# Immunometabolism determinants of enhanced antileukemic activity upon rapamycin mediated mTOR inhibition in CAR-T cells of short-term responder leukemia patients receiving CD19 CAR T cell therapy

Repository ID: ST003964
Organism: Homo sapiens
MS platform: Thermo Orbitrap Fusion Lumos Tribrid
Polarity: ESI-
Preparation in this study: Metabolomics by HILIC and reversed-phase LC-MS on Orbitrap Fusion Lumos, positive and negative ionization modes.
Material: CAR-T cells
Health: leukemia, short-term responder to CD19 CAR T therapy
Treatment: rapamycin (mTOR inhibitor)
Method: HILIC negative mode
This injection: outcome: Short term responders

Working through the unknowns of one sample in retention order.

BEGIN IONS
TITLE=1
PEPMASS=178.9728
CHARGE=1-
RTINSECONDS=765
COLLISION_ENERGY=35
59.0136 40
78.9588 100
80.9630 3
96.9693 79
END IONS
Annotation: Likely salt cluster ion: C2H5O6PNa-.

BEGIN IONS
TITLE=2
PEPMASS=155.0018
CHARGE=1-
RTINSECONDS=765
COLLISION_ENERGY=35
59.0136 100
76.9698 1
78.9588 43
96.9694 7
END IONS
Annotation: Reads as inorganic or metal-containing ion. The spectrum may be mixed.

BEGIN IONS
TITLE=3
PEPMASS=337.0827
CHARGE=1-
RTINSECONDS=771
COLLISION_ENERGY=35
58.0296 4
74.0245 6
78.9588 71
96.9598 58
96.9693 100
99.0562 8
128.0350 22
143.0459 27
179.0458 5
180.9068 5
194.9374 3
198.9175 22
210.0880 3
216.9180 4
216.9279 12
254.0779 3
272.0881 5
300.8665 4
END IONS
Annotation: By mass alone: 143.0459 C5H7N2O3-, 128.0350 C5H6NO3-, 99.0562 C4H7N2O-, 74.0245 C2H4NO2-. No confident formula. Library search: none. The spectrum may be mixed.
